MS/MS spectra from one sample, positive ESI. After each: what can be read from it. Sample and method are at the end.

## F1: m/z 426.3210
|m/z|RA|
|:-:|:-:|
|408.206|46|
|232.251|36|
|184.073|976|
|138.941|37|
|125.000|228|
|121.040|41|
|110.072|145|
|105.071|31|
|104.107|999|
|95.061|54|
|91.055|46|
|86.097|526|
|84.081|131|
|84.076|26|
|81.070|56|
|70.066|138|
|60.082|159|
By mass alone: 104.107 C5H14NO+, 95.061 C5H7N2+, 86.097 C5H12N+, 84.081 C5H10N+, 81.070 C6H9+, 70.066 C4H8N+, 60.082 C3H10N+. RT 3.5 min.

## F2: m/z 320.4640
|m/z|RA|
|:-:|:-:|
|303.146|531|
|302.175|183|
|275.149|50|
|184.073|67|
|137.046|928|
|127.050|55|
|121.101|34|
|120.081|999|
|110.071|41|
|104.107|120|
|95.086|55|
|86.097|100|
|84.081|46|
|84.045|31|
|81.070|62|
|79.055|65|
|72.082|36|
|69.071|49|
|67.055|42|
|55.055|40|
By mass alone: 120.081 C8H10N+, 104.107 C5H14NO+, 95.086 C7H11+, 86.097 C5H12N+, 81.070 C6H9+, 79.055 C6H7+. RT 3.5 min.

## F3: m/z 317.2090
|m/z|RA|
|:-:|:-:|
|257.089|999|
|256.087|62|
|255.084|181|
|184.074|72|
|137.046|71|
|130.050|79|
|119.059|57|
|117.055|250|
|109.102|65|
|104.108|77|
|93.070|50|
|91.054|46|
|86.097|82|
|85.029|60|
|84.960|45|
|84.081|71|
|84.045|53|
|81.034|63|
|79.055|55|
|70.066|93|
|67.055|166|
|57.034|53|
Best ion formula, uncertain: C20H29O3+. The call may need more than this one scan. RT 3.5 min.

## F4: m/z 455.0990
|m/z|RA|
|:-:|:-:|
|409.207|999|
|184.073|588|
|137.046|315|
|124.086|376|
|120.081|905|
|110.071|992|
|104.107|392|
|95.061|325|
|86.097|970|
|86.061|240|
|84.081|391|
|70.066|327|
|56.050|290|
By mass alone: 104.107 C5H14NO+, 95.061 C5H7N2+, 86.097 C5H12N+, 86.061 C4H8NO+, 84.081 C5H10N+, 70.066 C4H8N+, 56.050 C3H6N+. RT 3.5 min.

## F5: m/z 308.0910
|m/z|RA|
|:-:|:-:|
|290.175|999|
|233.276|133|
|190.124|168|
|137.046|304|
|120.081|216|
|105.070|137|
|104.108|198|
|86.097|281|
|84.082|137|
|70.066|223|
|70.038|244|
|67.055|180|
Best ion formula, uncertain: C17H11N5Na+. A better scan would help confirm this. RT 3.5 min.

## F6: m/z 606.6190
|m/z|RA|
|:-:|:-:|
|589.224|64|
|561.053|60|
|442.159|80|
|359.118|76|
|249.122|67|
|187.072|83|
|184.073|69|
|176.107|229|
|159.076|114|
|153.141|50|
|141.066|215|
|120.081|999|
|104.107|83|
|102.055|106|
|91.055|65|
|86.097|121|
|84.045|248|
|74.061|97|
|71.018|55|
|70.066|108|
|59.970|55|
By mass alone: 120.081 C8H10N+, 104.107 C5H14NO+, 102.055 C4H8NO2+, 91.055 C7H7+, 86.097 C5H12N+, 84.045 C4H6NO+, 74.061 C3H8NO+, 70.066 C4H8N+. Ranked ion formulas (unconfirmed): C40H80NO2+ (55% of fragment height). RT 3.5 min.

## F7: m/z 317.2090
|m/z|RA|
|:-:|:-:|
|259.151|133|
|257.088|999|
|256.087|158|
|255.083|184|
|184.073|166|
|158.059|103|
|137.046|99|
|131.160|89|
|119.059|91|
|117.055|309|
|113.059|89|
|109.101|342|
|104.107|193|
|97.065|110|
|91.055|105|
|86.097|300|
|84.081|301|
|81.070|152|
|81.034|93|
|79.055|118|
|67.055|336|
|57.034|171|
By mass alone: 117.055 C5H9O3+, 109.101 C8H13+, 104.107 C5H14NO+, 91.055 C7H7+, 86.097 C5H12N+, 84.081 C5H10N+, 81.070 C6H9+, 79.055 C6H7+, 67.055 C5H7+, 57.034 C3H5O+. RT 3.4 min.

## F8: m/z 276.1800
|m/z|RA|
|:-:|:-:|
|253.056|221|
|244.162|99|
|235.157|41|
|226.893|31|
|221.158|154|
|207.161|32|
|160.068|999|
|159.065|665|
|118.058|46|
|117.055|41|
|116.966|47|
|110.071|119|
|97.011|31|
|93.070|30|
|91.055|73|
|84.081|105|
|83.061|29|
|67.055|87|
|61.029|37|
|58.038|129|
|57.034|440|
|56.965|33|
The ion is C13H26NO5+. A better scan would help confirm this. RT 3.4 min.

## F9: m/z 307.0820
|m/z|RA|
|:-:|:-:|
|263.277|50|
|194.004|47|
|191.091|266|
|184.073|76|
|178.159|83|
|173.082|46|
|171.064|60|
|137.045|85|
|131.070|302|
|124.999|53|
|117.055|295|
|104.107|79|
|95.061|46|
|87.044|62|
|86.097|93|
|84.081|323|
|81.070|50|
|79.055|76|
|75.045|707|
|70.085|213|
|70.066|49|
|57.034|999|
By mass alone: 117.055 C5H9O3+, 104.107 C5H14NO+, 87.044 C4H7O2+, 86.097 C5H12N+, 84.081 C5H10N+, 81.070 C6H9+, 79.055 C6H7+, 75.045 C3H7O2+, 57.034 C3H5O+. RT 3.4 min.

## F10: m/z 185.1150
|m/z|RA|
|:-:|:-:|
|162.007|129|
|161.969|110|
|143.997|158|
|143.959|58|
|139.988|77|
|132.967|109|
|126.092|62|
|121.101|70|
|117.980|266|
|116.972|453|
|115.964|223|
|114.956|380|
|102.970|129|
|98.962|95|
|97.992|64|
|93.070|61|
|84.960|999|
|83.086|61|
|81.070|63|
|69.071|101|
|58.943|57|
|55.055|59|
Reads as inorganic or metal-containing ion. A better scan would help confirm this. RT 3.5 min.

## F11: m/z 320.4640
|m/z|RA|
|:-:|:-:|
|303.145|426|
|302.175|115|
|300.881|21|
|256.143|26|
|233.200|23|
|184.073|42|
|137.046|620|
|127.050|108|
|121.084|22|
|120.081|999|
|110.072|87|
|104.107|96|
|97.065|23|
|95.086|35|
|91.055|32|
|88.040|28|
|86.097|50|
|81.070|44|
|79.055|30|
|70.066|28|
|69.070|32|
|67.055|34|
By mass alone: 120.081 C8H10N+, 104.107 C5H14NO+. RT 3.4 min.

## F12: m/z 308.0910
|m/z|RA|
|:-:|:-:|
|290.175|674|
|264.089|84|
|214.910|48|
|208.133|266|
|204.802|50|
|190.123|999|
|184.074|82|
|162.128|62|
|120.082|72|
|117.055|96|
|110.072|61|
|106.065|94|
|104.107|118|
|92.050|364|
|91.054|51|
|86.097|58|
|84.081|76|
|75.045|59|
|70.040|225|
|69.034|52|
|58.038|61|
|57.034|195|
Best ion formula, uncertain: C17H11N5Na+. A better scan would help confirm this. RT 3.4 min.

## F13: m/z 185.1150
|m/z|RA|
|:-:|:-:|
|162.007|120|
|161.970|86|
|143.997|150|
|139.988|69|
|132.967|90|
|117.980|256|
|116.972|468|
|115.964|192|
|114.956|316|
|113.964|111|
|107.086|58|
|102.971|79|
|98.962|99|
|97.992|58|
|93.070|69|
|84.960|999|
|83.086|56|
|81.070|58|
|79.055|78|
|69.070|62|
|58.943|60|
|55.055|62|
Reads as inorganic or metal-containing ion. A better scan would help confirm this. RT 3.5 min.

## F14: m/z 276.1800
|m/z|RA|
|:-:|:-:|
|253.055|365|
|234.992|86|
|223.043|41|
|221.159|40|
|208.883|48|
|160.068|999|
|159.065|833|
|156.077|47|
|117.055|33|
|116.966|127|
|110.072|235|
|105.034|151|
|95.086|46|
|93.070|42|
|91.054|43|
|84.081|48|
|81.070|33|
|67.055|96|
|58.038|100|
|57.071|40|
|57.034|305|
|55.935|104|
The ion is C13H26NO5+. A better scan would help confirm this. Some main peaks are unassigned, so the spectrum may be mixed. RT 3.5 min.

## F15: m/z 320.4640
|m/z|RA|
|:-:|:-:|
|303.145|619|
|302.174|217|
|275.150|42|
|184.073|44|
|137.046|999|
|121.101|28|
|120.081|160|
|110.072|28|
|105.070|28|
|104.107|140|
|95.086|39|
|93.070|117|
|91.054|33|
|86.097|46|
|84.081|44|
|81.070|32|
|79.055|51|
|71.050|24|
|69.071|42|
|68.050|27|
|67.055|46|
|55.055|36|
By mass alone: 104.107 C5H14NO+, 93.070 C7H9+, 79.055 C6H7+. RT 3.5 min.

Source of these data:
Organism or sample type: Papio
Acquired on: Q Exactive
Preparation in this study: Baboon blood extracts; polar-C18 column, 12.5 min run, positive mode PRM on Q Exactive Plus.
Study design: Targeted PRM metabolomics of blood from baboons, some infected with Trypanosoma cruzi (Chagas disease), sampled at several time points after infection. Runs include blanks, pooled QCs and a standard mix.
Run details: material: blood; method: polar-C18, positive PRM, Q Exactive Plus
Data set: Massive UTEP BB Pos PRM 04192019
